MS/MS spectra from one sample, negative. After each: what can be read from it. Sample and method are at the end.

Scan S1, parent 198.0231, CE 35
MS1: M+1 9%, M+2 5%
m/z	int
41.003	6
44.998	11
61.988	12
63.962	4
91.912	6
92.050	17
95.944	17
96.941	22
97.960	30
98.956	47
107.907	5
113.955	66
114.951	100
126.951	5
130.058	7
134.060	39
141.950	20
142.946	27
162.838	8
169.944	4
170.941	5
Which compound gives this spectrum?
Best ion formula, uncertain: C8H8NO3S-. Much of the strong signal is not assigned to this ion. It comes off at 398 s.

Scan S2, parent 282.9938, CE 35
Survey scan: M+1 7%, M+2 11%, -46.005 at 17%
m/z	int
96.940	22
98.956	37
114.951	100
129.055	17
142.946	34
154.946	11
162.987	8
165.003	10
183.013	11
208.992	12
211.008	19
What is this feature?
Neutral losses: C2H2O3 to 208.992. It comes off at 397 s.

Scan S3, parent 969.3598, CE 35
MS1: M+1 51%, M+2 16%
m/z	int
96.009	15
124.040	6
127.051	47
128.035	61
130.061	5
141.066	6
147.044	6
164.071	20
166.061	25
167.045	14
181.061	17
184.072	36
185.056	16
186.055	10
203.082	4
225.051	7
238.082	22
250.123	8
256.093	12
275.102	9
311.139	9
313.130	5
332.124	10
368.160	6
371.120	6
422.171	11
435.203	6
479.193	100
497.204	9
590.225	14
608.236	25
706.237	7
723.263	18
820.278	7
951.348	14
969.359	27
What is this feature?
Tentatively NC(=O)CC(N)C(=O)NC(CC(=O)O)C(=O)NC(CC(N)=O)C(=O)NC(CCC(=O)O)C(=O)NC(CCC(=O)O)C(=O)NCC(=O)NC(Cc1ccccc1)C(=O)NC(Cc1ccccc1)C(=O)O or a related isomer (C42H54N10O17, [M-H]-). (p = 0.52). It comes off at 408 s.
Assigned peaks: 969.359 precursor | 371.120 C15H15N8O4- | 313.130 C16H17N4O3- | 311.139 C18H19N2O3- | 275.102 C14H15N2O4- | 250.123 C17H16NO- | 238.082 C10H12N3O4- | 203.082 C11H11N2O2- | 186.055 C11H8NO2- | 185.056 C7H9N2O4- | 184.072 C7H10N3O3- | 181.061 C8H9N2O3- | 167.045 C7H7N2O3- | 166.061 C7H8N3O2- | 164.071 C9H10NO2- | 147.044 C9H7O2- | 141.066 C6H9N2O2- | 130.061 C4H8N3O2- | 128.035 C5H6NO3- | 127.051 C5H7N2O2- | 124.040 C6H6NO2- | 96.009 C4H2NO2-
Candidates for C42H54N10O17 [M-H]-, with the chance of each: NC(=O)CC(N)C(=O)NC(CC(=O)O)C(=O)NC(CC(N)=O)C(=O)NC(CCC(=O)O)C(=O)NC(CCC(=O)O)C(=O)NCC(=O)NC(Cc1ccccc1)C(=O)NC(Cc1ccccc1)C(=O)O (30%) | other (70%)

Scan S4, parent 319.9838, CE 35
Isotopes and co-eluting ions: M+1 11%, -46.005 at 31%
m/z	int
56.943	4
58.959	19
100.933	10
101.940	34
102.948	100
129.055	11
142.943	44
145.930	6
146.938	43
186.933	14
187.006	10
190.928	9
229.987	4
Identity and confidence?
Likely inorganic or metal-containing ion. (p = 0.80). It comes off at 397 s.

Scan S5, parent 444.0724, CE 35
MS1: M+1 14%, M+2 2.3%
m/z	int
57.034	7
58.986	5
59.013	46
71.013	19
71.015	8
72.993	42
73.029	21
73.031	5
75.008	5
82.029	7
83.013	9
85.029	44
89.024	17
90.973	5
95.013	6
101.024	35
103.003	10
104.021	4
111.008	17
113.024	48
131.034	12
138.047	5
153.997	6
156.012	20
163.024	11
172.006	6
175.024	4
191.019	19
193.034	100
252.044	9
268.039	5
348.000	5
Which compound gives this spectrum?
Best ion formula, uncertain: C16H18N3O10S-. (p = 0.51). It comes off at 404 s.
Assigned peaks: 268.039 C10H10N3O4S- (loss of C6H8O6) | 252.044 C10H10N3O3S- (loss of C6H8O7) | 193.034 C6H9O7- | 191.019 C6H7O7- | 175.024 C6H7O6- | 172.006 C6H6NO3S- | 163.024 C5H7O6- | 156.012 C6H6NO2S- | 153.997 C6H4NO2S- | 131.034 C5H7O4- | 113.024 C5H5O3- | 111.008 C5H3O3- | 103.003 C3H3O4- | 101.024 C4H5O3- | 95.013 C5H3O2- | 89.024 C3H5O3- | 85.029 C4H5O2- | 83.013 C4H3O2- | 82.029 C4H4NO- | 75.008 C2H3O3- | 73.029 C3H5O2- | 72.993 C2HO3- | 71.013 C3H3O2- | 59.013 C2H3O2- | 57.034 C3H5O-
Candidates for C16H19N3O10S [M-H]-, with the chance of each: Cc1cc(NS(=O)(=O)c2ccc(NOC3OC(C(=O)O)C(O)C(O)C3O)cc2)no1 (6%) | Cc1cc(N(C2OC(C(=O)O)C(O)C(O)C2O)S(=O)(=O)c2ccc(N)cc2O)no1 (in silico) (5%) | Nc1ccc(S(=O)(=O)Nc2cc(COC3OC(C(=O)O)C(O)C(O)C3O)on2)cc1 (in silico) (3%) | other (86%)

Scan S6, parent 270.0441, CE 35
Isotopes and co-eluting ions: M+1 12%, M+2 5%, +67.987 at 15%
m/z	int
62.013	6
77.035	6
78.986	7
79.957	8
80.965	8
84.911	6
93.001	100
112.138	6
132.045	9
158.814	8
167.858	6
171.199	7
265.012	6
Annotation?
Ion C11H12NO5S-, likely [M-H]- of C11H13NO5S; structure open. (p = 0.77). It comes off at 402 s.
Assigned peaks: 132.045 C8H6NO- (loss of C3H6O4S) | 93.001 C2H5O2S- (loss of C9H7NO3) | 80.965 HO3S- (loss of C11H11NO2) | 78.986 CH3O2S- (loss of C10H9NO3)

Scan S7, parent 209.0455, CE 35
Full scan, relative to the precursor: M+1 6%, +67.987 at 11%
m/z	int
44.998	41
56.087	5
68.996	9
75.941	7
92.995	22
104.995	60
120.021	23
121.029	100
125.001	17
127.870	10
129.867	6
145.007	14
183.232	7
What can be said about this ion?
Ion C10H9O5-, likely [M-H]- of C10H10O5; structure open. (p = 0.77). It comes off at 405 s.
Assigned peaks: 121.029 C7H5O2- (loss of C3H4O3) | 120.021 C7H4O2-• | 44.998 CHO2- (loss of C9H8O3)
Candidates for C10H10O5 [M-H]-, with the chance of each: 4-[(2-hydroxyethoxy)carbonyl]benzoic acid, O=C(O)c1ccc(C(=O)OCCO)cc1 (30%) | 4-(methoxymethoxycarbonyl)benzoic acid, COCOC(=O)c1ccc(C(=O)O)cc1 (6%) | other (64%)

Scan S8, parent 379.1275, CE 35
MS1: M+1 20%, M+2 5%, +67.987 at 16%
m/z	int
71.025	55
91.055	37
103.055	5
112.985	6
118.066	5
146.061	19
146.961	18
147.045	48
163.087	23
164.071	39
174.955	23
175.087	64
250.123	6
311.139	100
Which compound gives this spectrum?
Composition C19H20N2NaO5-; not identified further. Likely class: Carboxylic acids and derivatives. Another ion of the same compound would help confirm this. (p = 0.91). It comes off at 400 s.
Assigned peaks: 250.123 C17H16NO- (loss of C2H4NNaO4) | 175.087 C10H11N2O- | 164.071 C9H10NO2- | 163.087 C9H11N2O- | 147.045 C9H7O2- | 146.061 C9H8NO- | 118.066 C8H8N- | 112.985 C2H2NaO4- | 103.055 C8H7- | 91.055 C7H7- | 71.025 C2H3N2O-

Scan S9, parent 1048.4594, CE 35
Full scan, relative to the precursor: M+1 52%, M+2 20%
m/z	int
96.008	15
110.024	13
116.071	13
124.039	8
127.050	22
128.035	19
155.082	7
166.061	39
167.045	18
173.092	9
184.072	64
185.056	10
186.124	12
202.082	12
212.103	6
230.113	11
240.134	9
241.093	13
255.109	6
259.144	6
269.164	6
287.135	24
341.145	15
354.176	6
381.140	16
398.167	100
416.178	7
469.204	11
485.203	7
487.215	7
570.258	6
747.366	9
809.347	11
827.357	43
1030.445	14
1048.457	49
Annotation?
Best ion formula, uncertain: C45H66N11O18-. (p = 0.63). It comes off at 403 s.
Assigned peaks: 1048.457 precursor | 1030.445 C45H64N11O17- (loss of H2O) | 416.178 C17H22N9O4- | 354.176 C15H24N5O5- | 287.135 C11H19N4O5- | 269.164 C17H21N2O- | 259.144 C15H19N2O2- | 255.109 C10H15N4O4- | 241.093 C9H13N4O4- | 240.134 C11H18N3O3- | 230.113 C9H16N3O4- | 212.103 C9H14N3O3- | 202.082 C7H12N3O4- | 186.124 C8H16N3O2- | 185.056 C7H9N2O4- | 184.072 C7H10N3O3- | 173.092 C7H13N2O3- | 167.045 C7H7N2O3- | 166.061 C7H8N3O2- | 155.082 C7H11N2O2- | 128.035 C5H6NO3- | 127.050 C5H7N2O2- | 124.039 C6H6NO2- | 116.071 C5H10NO2- | 110.024 C5H4NO2- | 96.008 C4H2NO2-

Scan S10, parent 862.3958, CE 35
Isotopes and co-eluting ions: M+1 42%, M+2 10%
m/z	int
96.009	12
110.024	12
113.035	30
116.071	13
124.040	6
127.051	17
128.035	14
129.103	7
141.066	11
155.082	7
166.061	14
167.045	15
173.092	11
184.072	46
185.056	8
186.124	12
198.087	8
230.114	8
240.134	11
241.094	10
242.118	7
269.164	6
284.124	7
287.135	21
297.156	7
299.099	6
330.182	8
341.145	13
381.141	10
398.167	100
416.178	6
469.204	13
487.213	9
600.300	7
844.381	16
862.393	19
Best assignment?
Ion C38H56N9O14-, likely [M-H]- of C38H57N9O14; structure open. (p = 0.89). It comes off at 405 s.
Assigned peaks: 862.393 precursor | 844.381 C38H54N9O13- (loss of H2O) | 341.145 C14H21N4O6- | 269.164 C17H21N2O- | 242.118 C15H16NO2- | 240.134 C11H18N3O3- | 198.087 C8H12N3O3- | 186.124 C8H16N3O2- | 184.072 C7H10N3O3- | 173.092 C7H13N2O3- | 167.045 C7H7N2O3- | 166.061 C7H8N3O2- | 155.082 C7H11N2O2- | 141.066 C6H9N2O2- | 129.103 C6H13N2O- | 128.035 C5H6NO3- | 127.051 C5H7N2O2- | 124.040 C6H6NO2- | 116.071 C5H10NO2- | 113.035 C4H5N2O2- | 110.024 C5H4NO2- | 96.009 C4H2NO2-

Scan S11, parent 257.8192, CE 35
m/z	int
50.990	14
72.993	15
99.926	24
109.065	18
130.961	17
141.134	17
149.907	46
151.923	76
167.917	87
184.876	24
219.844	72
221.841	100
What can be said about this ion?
Likely inorganic or metal-containing ion. (p = 0.80). It comes off at 408 s.

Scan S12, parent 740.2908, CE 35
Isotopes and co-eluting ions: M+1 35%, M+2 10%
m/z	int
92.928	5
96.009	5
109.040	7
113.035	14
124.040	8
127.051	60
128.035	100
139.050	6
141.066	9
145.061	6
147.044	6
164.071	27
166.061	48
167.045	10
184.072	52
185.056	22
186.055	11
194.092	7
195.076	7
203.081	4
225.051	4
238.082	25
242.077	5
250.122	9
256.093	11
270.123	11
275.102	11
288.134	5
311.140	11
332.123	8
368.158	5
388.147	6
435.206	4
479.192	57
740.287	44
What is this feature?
Ion C34H42N7O12-, likely [M-H]- of C34H43N7O12; structure open. (p = 0.90). It comes off at 410 s.
Assigned peaks: 740.287 precursor | 479.192 C25H27N4O6- | 332.123 C16H18N3O5- | 288.134 C15H18N3O3- | 275.102 C14H15N2O4- | 270.123 C15H16N3O2- | 256.093 C10H14N3O5- | 250.122 C17H16NO- | 242.077 C9H12N3O5- | 238.082 C10H12N3O4- | 225.051 C9H9N2O5- | 203.081 C11H11N2O2- | 195.076 C9H11N2O3- | 194.092 C9H12N3O2- | 186.055 C11H8NO2- | 185.056 C7H9N2O4- | 184.072 C7H10N3O3- | 167.045 C7H7N2O3- | 166.061 C7H8N3O2- | 164.071 C9H10NO2- | 147.044 C9H7O2- | 145.061 C5H9N2O3- | 141.066 C6H9N2O2- | 139.050 C6H7N2O2- | 128.035 C5H6NO3- | 127.051 C5H7N2O2- | 124.040 C6H6NO2- | 113.035 C4H5N2O2- | 109.040 C5H5N2O- | 96.009 C4H2NO2-
Candidates for C34H43N7O12 [M-H]-, with the chance of each: NC(=O)CC(N)C(=O)NC(CCC(=O)O)C(=O)NC(CCC(=O)O)C(=O)NCC(=O)NC(Cc1ccccc1)C(=O)NC(Cc1ccccc1)C(=O)O (43%) | other (57%)

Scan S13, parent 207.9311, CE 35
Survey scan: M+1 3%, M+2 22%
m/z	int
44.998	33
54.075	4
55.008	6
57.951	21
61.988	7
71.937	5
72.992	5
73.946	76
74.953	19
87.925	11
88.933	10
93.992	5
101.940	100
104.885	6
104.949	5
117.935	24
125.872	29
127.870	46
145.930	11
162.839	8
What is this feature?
Likely inorganic or metal-containing ion. (p = 0.80). It comes off at 407 s.

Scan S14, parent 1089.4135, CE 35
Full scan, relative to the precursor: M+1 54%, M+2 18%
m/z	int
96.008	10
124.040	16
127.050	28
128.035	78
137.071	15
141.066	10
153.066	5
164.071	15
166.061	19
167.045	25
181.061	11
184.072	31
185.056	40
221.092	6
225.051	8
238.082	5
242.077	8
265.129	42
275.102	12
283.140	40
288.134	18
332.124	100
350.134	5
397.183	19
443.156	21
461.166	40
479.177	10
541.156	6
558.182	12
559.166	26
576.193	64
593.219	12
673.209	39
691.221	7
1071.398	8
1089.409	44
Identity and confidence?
Unknown. It comes off at 396 s.

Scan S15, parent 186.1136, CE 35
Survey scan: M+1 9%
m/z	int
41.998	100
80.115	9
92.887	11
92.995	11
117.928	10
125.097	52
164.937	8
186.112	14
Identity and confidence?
Tentatively 9-amino-9-oxononanoic acid, NC(=O)CCCCCCCC(=O)O (C9H17NO3, [M-H]-). (p = 0.55). It comes off at 403 s.
Assigned peaks: 186.112 precursor | 125.097 C8H13O- (loss of CH3NO2) | 41.998 CNO- (loss of C8H16O2)
Candidates for C9H17NO3 [M-H]-, with the chance of each: 9-amino-9-oxononanoic acid, NC(=O)CCCCCCCC(=O)O (55%) | other (45%)

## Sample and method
Source: Homo sapiens
Instrument: Thermo Orbitrap Fusion Lumos Tribrid
Preparation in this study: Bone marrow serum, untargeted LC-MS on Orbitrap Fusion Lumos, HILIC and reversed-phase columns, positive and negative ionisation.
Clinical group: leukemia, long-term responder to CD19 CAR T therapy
Material: bone marrow serum
Method: reversed-phase negative
Treatment: CD19 CAR T cell therapy
Time: day 28 after CAR T infusion
Project: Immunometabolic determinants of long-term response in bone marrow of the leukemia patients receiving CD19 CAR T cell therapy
